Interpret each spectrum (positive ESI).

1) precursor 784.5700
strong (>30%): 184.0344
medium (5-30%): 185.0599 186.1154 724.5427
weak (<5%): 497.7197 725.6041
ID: Best ion formula, uncertain: C42H82NNaO8P+. What was isolated is the M+2 isotope of that ion. Retention time: 19.0 min.

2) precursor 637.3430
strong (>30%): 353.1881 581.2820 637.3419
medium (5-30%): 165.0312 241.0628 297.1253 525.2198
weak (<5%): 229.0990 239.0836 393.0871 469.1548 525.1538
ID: Ranked ion formulas (unconfirmed): C41H50O4P+ (score 0.09, explains 93%). Neutral losses: C4H8 to 581.2820. Retention time: 9.4 min.

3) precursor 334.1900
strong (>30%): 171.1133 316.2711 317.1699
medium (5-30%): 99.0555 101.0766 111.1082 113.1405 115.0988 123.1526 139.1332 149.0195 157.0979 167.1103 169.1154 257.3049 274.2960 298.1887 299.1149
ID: Low-mass fragments fit 171.1133 C8H15N2O2+, 99.0555 C4H7N2O+. Retention time: 6.1 min.

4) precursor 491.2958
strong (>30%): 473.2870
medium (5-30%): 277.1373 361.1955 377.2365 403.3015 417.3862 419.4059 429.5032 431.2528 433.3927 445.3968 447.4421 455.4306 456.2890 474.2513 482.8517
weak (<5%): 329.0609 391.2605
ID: Ranked ion formulas (unconfirmed): C23H43N2O9+ (score 0.60, explains 29%). Top candidate: [M+H]+ of C23H42N2O9. If C23H43N2O9+: fragments: 473.2870 C23H41N2O8+, 391.2605 C22H35N2O4+, 361.1955 C16H29N2O7+. Neutral losses: H2O to 473.2870. Retention time: 11.4 min.

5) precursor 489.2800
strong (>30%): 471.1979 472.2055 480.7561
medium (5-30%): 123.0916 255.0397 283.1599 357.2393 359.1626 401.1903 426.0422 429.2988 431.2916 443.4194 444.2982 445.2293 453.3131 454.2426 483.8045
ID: Neutral losses: H2O + NH3 to 454.2426, C5H8O4 to 357.2393. Low-mass fragments fit 123.0916 C7H11N2+. Retention time: 0.2 min.

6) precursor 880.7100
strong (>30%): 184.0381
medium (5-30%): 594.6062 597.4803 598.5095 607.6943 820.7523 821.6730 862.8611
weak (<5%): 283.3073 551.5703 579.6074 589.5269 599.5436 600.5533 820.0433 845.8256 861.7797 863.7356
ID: Best ion formula, uncertain: C52H99NO7P+. A better scan would help confirm this. Retention time: 24.9 min.

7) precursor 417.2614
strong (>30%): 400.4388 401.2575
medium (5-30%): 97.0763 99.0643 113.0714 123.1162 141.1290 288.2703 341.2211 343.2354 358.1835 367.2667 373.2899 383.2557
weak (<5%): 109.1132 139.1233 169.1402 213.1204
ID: Low-mass fragments fit 123.1162 C9H15+, 113.0714 C5H9N2O+, 97.0763 C5H9N2+. Retention time: 5.2 min.

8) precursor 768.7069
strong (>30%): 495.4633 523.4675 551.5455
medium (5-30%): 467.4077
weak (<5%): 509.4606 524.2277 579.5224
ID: Best ion formula, uncertain: C47H94NO6+. Retention time: 27.2 min.

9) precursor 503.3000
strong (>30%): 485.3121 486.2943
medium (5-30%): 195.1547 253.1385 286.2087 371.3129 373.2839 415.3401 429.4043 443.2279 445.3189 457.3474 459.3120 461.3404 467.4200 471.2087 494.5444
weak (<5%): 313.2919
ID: The ion is C29H43O7+. A better scan would help confirm this. Retention time: 10.9 min.

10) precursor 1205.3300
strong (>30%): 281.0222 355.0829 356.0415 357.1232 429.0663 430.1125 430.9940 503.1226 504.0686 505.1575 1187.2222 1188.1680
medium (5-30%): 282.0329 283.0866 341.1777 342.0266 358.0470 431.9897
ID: Likely siloxane background ion. A better scan would help confirm this. Retention time: 25.9 min.

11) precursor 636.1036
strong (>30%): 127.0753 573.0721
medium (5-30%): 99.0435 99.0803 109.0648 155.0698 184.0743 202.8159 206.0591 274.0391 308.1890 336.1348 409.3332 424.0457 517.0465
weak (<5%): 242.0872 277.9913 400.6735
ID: Low-mass fragments fit 127.0753 C7H11O2+, 109.0648 C7H9O+, 99.0803 C6H11O+. Retention time: 7.0 min.

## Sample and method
MS platform: LTQ Velos ETD
Method: LC-MS/MS lipidomics, positive mode
Run type: pooled QC
Project: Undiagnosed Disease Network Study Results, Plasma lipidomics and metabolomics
